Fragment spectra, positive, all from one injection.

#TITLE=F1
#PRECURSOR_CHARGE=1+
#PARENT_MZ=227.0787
69.070 [13] "C5H9+"
70.065 [41] "C4H8N+"
72.081 [15]
84.044 [8] "C4H6NO+"
84.081 [14] "C5H10N+"
84.960 [10]
86.096 [44]
96.006 [44] "C2H3NNaO2+"
110.071 [14]
113.964 [7]
114.091 [90]
116.070 [8] "C5H10NO2+"
129.102 [17]
139.051 [11]
151.039 [14] "C9H6NNa+•"
182.057 [33] "C10H9NNaO+"
191.119 [7]
191.180 [7]
203.939 [9]
209.128 [7]
210.053 [30] "C11H9NNaO2+"
227.079 [100] "precursor"
Call: Best ion formula, uncertain: C11H12N2NaO2+. RT 0.8 min.

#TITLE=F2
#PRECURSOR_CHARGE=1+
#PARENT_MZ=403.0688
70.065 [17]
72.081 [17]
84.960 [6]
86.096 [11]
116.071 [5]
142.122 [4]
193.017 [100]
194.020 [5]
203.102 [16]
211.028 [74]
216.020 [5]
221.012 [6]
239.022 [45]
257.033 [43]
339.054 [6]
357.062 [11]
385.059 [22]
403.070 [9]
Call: Precursor loses H2O to 385.059, CH2O2 to 357.062. Fragments with one fitting formula: 116.071 C5H10NO2+, 86.096 C5H12N+, 72.081 C4H10N+, 70.065 C4H8N+. Formula candidates: C19H16ClN2O6+, score 0.41. RT 0.8 min.

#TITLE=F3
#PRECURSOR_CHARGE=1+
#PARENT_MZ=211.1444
56.965 [20]
70.065 [26] "C4H8N+"
82.065 [18] "C5H8N+"
84.081 [48] "C5H10N+"
84.960 [14]
86.096 [79] "C5H12N+"
87.044 [43] "C4H7O2+"
89.042 [13]
94.065 [29] "C6H8N+"
120.081 [23] "C8H10N+"
129.102 [13] "C6H13N2O+"
134.096 [75] "C9H12N+"
139.051 [13] "C6H7N2O2+"
148.112 [33] "C10H14N+"
150.128 [53] "C10H16N+"
165.007 [17]
166.086 [13] "C9H12NO2+"
178.086 [12]
193.017 [78]
194.116 [36]
201.007 [20]
211.144 [100] "precursor"
Call: Best ion formula, uncertain: C11H19N2O2+. RT 0.9 min.

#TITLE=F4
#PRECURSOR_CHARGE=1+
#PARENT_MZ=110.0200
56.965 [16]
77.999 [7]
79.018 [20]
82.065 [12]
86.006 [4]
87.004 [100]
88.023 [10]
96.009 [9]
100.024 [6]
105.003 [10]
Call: Probably not a sample metabolite as such: magnesium adduct ion, MgC2H4N3O+. A better scan would help confirm this. RT 0.9 min.

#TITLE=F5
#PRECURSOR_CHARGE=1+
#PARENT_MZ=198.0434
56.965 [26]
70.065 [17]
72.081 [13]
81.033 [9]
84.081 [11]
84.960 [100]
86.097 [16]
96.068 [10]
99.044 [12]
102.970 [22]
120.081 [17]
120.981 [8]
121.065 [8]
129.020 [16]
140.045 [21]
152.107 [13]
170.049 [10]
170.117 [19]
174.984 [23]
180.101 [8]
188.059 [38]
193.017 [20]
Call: Probably not a sample metabolite as such: calcium adduct ion, CaC7H12NO3+. RT 0.9 min.

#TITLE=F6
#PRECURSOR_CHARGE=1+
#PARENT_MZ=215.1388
70.065 [27] "C4H8N+"
84.960 [11]
86.096 [5] "C5H12N+"
144.102 [100] "C7H14NO2+"
192.054 [6]
215.139 [10] "precursor"
Call: Ion C10H19N2O3+, likely [M+H]+ of C10H18N2O3; structure open. RT 0.9 min.

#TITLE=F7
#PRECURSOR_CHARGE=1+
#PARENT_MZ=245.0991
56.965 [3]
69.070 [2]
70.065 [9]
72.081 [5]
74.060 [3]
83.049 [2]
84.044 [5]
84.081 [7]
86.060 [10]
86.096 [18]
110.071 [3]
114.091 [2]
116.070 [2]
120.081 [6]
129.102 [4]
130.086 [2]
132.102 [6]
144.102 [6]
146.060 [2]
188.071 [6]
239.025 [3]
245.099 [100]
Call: Fragments with one fitting formula: 129.102 C6H13N2O+, 120.081 C8H10N+, 116.070 C5H10NO2+, 114.091 C6H12NO+, 86.096 C5H12N+, 86.060 C4H8NO+, 84.081 C5H10N+, 84.044 C4H6NO+, 83.049 C5H7O+, 72.081 C4H10N+, 69.070 C5H9+. Formula candidates: C7H13N6O4+, score 0.10. RT 0.9 min.

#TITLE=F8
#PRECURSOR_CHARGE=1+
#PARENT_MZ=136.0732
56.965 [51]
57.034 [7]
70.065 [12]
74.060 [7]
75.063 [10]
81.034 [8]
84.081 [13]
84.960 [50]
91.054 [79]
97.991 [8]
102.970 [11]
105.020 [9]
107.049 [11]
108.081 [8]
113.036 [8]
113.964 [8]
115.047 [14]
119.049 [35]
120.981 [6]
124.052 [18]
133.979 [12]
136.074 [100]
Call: Composition C6H11NNaO+; not identified further. Another ion of the same compound would help confirm this. RT 0.9 min.

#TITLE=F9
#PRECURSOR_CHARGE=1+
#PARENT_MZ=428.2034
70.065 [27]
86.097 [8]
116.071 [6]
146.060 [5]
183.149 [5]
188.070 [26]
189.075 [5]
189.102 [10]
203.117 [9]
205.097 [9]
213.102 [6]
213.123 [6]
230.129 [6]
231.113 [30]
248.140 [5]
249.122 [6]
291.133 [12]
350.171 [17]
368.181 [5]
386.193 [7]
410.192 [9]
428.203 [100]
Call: Precursor loses H2O to 410.192, C2H2O to 386.193, C6H12O6 to 248.140. Fragments with one fitting formula: 116.071 C5H10NO2+, 86.097 C5H12N+, 70.065 C4H8N+. Formula candidates: C19H30N3O8+, score 0.23. RT 0.9 min.

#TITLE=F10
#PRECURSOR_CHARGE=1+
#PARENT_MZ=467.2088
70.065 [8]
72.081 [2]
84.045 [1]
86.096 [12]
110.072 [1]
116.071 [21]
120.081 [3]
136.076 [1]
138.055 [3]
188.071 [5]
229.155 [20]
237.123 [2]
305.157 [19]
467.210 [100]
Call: Precursor loses C6H10O5 to 305.157. Fragments with one fitting formula: 138.055 C7H8NO2+, 120.081 C8H10N+, 116.071 C5H10NO2+, 86.096 C5H12N+, 72.081 C4H10N+, 70.065 C4H8N+. RT 0.9 min.

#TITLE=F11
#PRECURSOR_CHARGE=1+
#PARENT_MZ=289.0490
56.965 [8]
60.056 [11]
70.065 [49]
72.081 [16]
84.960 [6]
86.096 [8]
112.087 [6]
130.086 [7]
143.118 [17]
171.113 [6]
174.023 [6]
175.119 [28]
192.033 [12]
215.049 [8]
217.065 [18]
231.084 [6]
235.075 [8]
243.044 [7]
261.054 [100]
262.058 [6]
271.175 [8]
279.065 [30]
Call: Precursor loses CO to 261.054. Fragments with one fitting formula: 130.086 C6H12NO2+, 86.096 C5H12N+, 72.081 C4H10N+, 70.065 C4H8N+. RT 0.9 min.

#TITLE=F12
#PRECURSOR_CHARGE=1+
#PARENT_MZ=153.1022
56.965 [9]
80.050 [3] "C5H6N+"
84.081 [3] "C5H10N+"
84.960 [3]
94.065 [6] "C6H8N+"
106.018 [4]
108.081 [4] "C7H10N+"
110.060 [4] "C6H8NO+"
112.076 [3] "C6H10NO+"
115.023 [12]
120.015 [3]
123.092 [34] "C7H11N2+"
129.020 [13]
130.016 [4]
135.092 [71] "C8H11N2+"
136.076 [6] "C8H10NO+"
136.095 [4]
153.102 [100] "precursor"
Call: Ion C8H13N2O+, likely [M+H]+ of C8H12N2O; structure open. RT 0.9 min.

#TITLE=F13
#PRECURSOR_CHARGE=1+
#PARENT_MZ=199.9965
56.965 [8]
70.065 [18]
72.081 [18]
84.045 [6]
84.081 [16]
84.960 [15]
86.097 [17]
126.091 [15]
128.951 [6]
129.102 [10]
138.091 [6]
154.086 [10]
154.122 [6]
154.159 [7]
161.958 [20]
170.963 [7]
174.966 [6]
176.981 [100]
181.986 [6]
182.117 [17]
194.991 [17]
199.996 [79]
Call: Probably not a sample metabolite as such: iron adduct ion, FeC2H9N4O2Na+. RT 0.9 min.

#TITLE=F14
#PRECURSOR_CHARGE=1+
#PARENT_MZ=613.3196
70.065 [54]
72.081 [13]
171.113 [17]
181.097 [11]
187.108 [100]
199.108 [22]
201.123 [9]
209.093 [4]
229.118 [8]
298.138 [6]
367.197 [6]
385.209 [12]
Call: Fragments with one fitting formula: 72.081 C4H10N+, 70.065 C4H8N+. RT 1.0 min.

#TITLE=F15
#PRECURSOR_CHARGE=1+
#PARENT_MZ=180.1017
56.965 [35]
70.065 [30] "C4H8N+"
72.081 [16] "C4H10N+"
84.081 [59] "C5H10N+"
84.960 [30]
86.096 [51]
106.065 [18] "C7H8N+"
108.044 [94] "C6H6NO+"
109.076 [16]
111.968 [63]
112.076 [31] "C6H10NO+"
120.081 [27] "C8H10N+"
121.065 [14] "C8H9O+"
124.050 [26]
129.102 [16]
129.979 [24]
134.060 [39] "C8H8NO+"
138.091 [17] "C8H12NO+"
152.071 [100] "C8H10NO2+"
162.091 [70] "C10H12NO+"
174.985 [34]
180.102 [70] "precursor"
Call: Ion C10H14NO2+, likely [M+H]+ of C10H13NO2; structure open. RT 1.0 min.
Possible structures for C10H13NO2 [M+H]+ (probability): phenacetin, CCOc1ccc(NC(C)=O)cc1 13%; none of these 87%

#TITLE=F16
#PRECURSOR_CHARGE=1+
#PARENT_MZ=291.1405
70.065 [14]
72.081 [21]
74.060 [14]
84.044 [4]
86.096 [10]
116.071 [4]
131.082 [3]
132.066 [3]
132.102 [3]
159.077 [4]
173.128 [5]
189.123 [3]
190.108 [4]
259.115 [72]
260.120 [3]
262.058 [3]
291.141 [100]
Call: Precursor loses CH4O to 259.115. Fragments with one fitting formula: 86.096 C5H12N+, 84.044 C4H6NO+, 74.060 C3H8NO+, 72.081 C4H10N+, 70.065 C4H8N+. RT 1.0 min.

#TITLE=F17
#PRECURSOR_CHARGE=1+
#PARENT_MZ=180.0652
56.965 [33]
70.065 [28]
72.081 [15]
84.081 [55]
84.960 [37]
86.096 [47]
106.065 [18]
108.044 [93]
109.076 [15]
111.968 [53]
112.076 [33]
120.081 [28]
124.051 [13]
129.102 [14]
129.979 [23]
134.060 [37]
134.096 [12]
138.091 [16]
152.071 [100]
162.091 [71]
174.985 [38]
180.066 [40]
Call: Composition C9H10NO3+; not identified further. RT 1.0 min.

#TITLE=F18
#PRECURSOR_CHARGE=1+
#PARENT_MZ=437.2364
70.065 [23] "C4H8N+"
72.081 [9] "C4H10N+"
84.045 [5] "C4H6NO+"
86.096 [9] "C5H12N+"
116.070 [12] "C5H10NO2+"
120.081 [9] "C8H10N+"
126.055 [6] "C6H8NO2+"
138.054 [5] "C7H8NO2+"
142.047 [9] "C4H9NNaO3+"
150.055 [9] "C8H8NO2+"
178.050 [13] "C9H8NO3+"
179.034 [6] "C9H7O4+"
179.054 [5]
188.071 [5] "C11H10NO2+"
196.061 [5] "C9H10NO4+"
229.155 [7] "C11H21N2O3+"
238.071 [9] "C11H12NO5+"
296.158 [8] "C12H23N3NaO4+"
322.176 [4] "C16H24N3O4+"
340.184 [18] "C14H27N3NaO5+"
393.211 [10]
437.237 [100] "precursor"
Call: Ion C19H34N4NaO6+, likely [M+Na]+ of C19H34N4O6; structure open. Likely class: Carboxylic acids and derivatives. Another ion of the same compound would help confirm this. RT 1.0 min.

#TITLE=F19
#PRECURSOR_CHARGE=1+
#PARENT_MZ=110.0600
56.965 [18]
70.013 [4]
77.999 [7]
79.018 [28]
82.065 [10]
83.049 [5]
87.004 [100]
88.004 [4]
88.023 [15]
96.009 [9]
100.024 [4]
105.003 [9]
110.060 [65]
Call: Best ion formula, uncertain: C6H8NO+. A better scan would help confirm this. Some main peaks are unassigned, so the spectrum may be mixed. RT 1.0 min.

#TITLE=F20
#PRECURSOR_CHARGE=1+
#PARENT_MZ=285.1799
70.065 [49] "C4H8N+"
72.081 [13] "C4H10N+"
74.060 [15] "C3H8NO+"
84.045 [8] "C4H6NO+"
84.081 [9] "C5H10N+"
86.096 [24] "C5H12N+"
87.044 [29] "C4H7O2+"
89.060 [26]
110.071 [10]
116.071 [36] "C5H10NO2+"
126.091 [33] "C7H12NO+"
132.081 [6] "C9H10N+"
133.086 [14]
141.102 [8] "C7H13N2O+"
142.123 [100] "C8H16NO+"
173.092 [13] "C7H13N2O3+"
215.139 [8] "C10H19N2O3+"
221.015 [9]
239.026 [23]
239.148 [14]
266.138 [7]
285.180 [35] "precursor"
Call: Ion C14H25N2O4+, likely [M+H]+ of C14H24N2O4; structure open. RT 1.0 min.

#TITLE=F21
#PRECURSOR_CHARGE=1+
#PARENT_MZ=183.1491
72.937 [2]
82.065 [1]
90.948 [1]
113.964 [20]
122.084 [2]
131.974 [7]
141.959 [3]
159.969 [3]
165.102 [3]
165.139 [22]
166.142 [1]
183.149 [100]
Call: Best ion formula, uncertain: C10H19N2O+. RT 1.0 min.

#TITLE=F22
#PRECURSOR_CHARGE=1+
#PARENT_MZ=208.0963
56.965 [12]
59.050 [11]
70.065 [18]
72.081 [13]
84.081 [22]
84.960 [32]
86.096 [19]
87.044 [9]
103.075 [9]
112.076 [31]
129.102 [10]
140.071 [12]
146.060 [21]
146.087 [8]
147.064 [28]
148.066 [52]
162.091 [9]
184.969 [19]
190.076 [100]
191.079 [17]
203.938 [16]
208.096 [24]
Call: Best ion formula, uncertain: C11H14NO3+. A better scan would help confirm this. Some main peaks are unassigned, so the spectrum may be mixed. RT 1.0 min.

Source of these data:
Organism or sample type: Homo sapiens
Acquired on: Q Exactive
Study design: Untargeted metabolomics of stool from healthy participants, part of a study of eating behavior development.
Extract: ethanol-water (9:1)
Material: stool
Method: C18 RP-UHPLC, Q Exactive, positive mode
Clinical group: healthy
Data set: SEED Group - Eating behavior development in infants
